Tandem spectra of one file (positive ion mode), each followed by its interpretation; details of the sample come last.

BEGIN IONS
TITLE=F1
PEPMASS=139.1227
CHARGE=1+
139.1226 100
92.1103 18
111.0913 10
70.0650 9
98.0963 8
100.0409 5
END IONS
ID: The ion is C8H15N2+. Retention 823 s. Collision energy 50.
Fragment ions: 139.1226: precursor; 111.0913: C6H11N2+; 98.0963: C6H12N+; 70.0650: C4H8N+

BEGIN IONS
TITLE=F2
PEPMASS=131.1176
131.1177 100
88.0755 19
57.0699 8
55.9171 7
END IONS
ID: Likely formula C6H14N2O ([M+H]+, ion C6H15N2O+). Retention 823 s. Collision energy 50.
Fragment ions: 131.1177: precursor; 88.0755: C4H10NO+; 57.0699: C4H9+

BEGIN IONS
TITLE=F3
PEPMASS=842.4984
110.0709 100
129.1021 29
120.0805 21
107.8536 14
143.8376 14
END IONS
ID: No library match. No confident formula. Fragments with one fitting formula: 129.1021 C6H13N2O+, 120.0805 C8H10N+, 110.0709 C5H8N3+. Retention 823 s. Collision energy 50.

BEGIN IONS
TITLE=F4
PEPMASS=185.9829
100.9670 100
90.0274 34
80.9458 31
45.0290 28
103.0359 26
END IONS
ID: Likely inorganic or metal-containing ion. This scan alone may not settle the call. Retention 824 s. Collision energy 50.

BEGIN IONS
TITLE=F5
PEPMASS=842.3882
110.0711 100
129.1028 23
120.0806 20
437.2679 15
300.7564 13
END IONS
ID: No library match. No confident formula. Fragments with one fitting formula: 120.0806 C8H10N+, 110.0711 C5H8N3+. The spectrum may be mixed. Retention 824 s. Collision energy 50.

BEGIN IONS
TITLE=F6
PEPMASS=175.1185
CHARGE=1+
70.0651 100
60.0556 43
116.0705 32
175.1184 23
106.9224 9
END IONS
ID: Likely Arginine, NC(N)=NCCCC(N)C(=O)O (C6H14N4O2, [M+H]+). Class: Carboxylic acids and derivatives. Retention 825 s. Collision energy 50.
Fragment ions: 175.1184: precursor; 116.0705: C5H10NO2+ from *CCCC(N)C(=O)O; 70.0651: C4H8N+
Possible structures for C6H14N4O2 [M+H]+ (probability): Arginine, NC(N)=NCCCC(N)C(=O)O: 89%; something else: 11%

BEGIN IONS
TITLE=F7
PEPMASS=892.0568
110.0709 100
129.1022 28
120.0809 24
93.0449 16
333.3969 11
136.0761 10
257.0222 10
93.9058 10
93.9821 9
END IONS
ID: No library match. No confident formula. Fragments with one fitting formula: 129.1022 C6H13N2O+, 120.0809 C8H10N+, 110.0709 C5H8N3+, 93.0449 C5H5N2+. The spectrum may be mixed. Retention 826 s. Collision energy 50.

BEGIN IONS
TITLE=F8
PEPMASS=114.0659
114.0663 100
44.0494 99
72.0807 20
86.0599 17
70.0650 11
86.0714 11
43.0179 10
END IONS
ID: Likely Creatinine, CN1CC(=O)NC1=N (C4H7N3O, [M+H]+). Class: Carboxylic acids and derivatives. Retention 826 s. Collision energy 50.
Fragment ions: 114.0663: precursor; 86.0714: C3H8N3+; 44.0494: C2H6N+; 43.0179: C2H3O+
Possible structures for C4H7N3O [M+H]+ (probability): Creatinine, CN1CC(=O)NC1=N: 87%; something else: 13%

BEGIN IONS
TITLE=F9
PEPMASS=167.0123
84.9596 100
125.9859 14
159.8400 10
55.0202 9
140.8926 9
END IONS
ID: Likely inorganic or metal-containing ion. Retention 826 s. Collision energy 50.

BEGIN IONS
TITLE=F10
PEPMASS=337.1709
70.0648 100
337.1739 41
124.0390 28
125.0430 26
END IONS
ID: Likely formula C12H24N4O7 ([M+H]+, ion C12H25N4O7+). This scan alone may not settle the call. Retention 826 s. Collision energy 50.
Fragment ions: 337.1739: precursor; 124.0390: C6H6NO2+; 70.0648: C4H8N+

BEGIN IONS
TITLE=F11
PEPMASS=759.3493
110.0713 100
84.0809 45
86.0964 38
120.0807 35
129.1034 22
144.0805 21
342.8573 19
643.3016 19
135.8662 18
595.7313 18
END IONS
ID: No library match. Ranked ion formulas (unconfirmed): C30H55N4O18+ (score 0.12, explains 68%). Fragments with one fitting formula: 144.0805 C10H10N+, 120.0807 C8H10N+, 110.0713 C5H8N3+, 86.0964 C5H12N+, 84.0809 C5H10N+. The spectrum may be mixed. Retention 826 s. Collision energy 50.

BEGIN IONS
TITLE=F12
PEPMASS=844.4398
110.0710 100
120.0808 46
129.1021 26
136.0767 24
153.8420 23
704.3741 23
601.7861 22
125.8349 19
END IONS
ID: Tentative composition C37H58N13O10+. This scan alone may not settle the call. Retention 826 s. Collision energy 50.
Fragment ions: 129.1021: C6H13N2O+; 120.0808: C8H10N+; 110.0710: C5H8N3+

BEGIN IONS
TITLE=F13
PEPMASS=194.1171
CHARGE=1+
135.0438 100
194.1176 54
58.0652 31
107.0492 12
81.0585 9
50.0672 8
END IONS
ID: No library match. No confident formula. Mass differences fit C3H9N to 135.0438. Fragments with one fitting formula: 107.0492 C7H7O+, 58.0652 C3H8N+. Retention 827 s. Collision energy 50.

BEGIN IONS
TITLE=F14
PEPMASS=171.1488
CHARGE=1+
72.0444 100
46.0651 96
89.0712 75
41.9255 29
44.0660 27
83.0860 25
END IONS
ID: Likely 3-Cyclohexyl-1,1-dimethylurea, CN(C)C(=O)NC1CCCCC1 (C9H18N2O, [M+H]+). Class: Organic carbonic acids and derivatives. Retention 827 s. Collision energy 50.
Fragment ions: 89.0712: C3H9N2O+; 83.0860: C6H11+ from *C1CCCCC1; 72.0444: C3H6NO+; 46.0651: C2H8N+
Possible structures for C9H18N2O [M+H]+ (probability): 3-Cyclohexyl-1,1-dimethylurea, CN(C)C(=O)NC1CCCCC1: 90%; something else: 10%

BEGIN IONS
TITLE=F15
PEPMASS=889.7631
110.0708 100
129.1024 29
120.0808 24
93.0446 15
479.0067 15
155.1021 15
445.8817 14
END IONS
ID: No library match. No confident formula. Fragments with one fitting formula: 129.1024 C6H13N2O+, 120.0808 C8H10N+, 110.0708 C5H8N3+, 93.0446 C5H5N2+. The spectrum may be mixed. Retention 827 s. Collision energy 50.

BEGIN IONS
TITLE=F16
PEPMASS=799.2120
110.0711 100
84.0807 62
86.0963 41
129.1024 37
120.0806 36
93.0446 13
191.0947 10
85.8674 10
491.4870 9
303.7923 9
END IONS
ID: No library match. No confident formula. Fragments with one fitting formula: 129.1024 C6H13N2O+, 120.0806 C8H10N+, 110.0711 C5H8N3+, 93.0446 C5H5N2+, 86.0963 C5H12N+, 84.0807 C5H10N+. The spectrum may be mixed. Retention 827 s. Collision energy 50.

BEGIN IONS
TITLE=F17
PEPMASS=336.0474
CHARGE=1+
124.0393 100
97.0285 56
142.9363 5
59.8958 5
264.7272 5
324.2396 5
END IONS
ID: Tentatively nicotinate mononucleotide, O=C([O-])c1ccc[n+](C2OC(COP(=O)(O)O)C(O)C2O)c1 (C11H14NO9P, [M+H]+). Retention 828 s. Collision energy 50.
Fragment ions: 124.0393: C6H6NO2+; 97.0285: C5H5O2+
Possible structures for C11H14NO9P [M+H]+ (probability): nicotinate mononucleotide, O=C([O-])c1ccc[n+](C2OC(COP(=O)(O)O)C(O)C2O)c1: 69%; O=C(OC1OC(COP(=O)(O)O)C(O)C1O)c1cccnc1: 7%; something else: 24%

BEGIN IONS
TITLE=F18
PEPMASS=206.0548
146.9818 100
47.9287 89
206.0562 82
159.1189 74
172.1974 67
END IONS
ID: Tentative composition C5H14NNaO4P+. Much of the strong signal is not assigned to this ion. Retention 828 s. Collision energy 50.

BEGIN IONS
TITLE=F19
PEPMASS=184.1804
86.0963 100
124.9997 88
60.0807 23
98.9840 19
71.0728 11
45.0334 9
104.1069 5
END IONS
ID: Tentative composition C10H22N3+. The spectrum may be mixed. Retention 828 s. Collision energy 50.
Fragment ions: 86.0963: C5H12N+; 60.0807: C3H10N+

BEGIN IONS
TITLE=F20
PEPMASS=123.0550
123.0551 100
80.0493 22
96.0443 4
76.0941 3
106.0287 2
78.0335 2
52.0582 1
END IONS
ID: Likely Nicotinamide, NC(=O)c1cccnc1 (C6H6N2O, [M+H]+). Class: Pyridines and derivatives. Retention 829 s. Collision energy 50.
Fragment ions: 123.0551: precursor; 106.0287: C6H4NO+; 96.0443: C5H6NO+; 80.0493: C5H6N+; 78.0335: C5H4N+
Possible structures for C6H6N2O [M+H]+ (probability): Nicotinamide, NC(=O)c1cccnc1: 70%; something else: 30%

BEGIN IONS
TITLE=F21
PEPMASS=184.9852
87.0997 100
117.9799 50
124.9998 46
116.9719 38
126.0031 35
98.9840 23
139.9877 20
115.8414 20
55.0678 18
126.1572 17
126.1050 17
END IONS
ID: Likely inorganic or metal-containing ion. This scan alone may not settle the call. The spectrum may be mixed. Retention 829 s. Collision energy 50.

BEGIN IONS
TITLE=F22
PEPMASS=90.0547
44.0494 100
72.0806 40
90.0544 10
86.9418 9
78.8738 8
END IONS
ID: Likely formula C3H7NO2 ([M+H]+, ion C3H8NO2+). Retention 829 s. Collision energy 50.
Fragment ions: 90.0544: precursor; 44.0494: C2H6N+
Possible structures for C3H7NO2 [M+H]+ (probability): Sarcosine, CNCC(=O)O: 17%; beta-Alanine, NCCC(=O)O: 3%; something else: 80%

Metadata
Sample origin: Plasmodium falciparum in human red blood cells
Instrument: Thermo Orbitrap Exploris 240
Sample metadata: health: infected; time: 8 h; dose: 41 µM; material: red blood cells; strain: PfD7-GFP; chromatography: HILIC; Atlantis Premier BEH Z-HILIC (100 x 2.1mm, 1.7um)
Study: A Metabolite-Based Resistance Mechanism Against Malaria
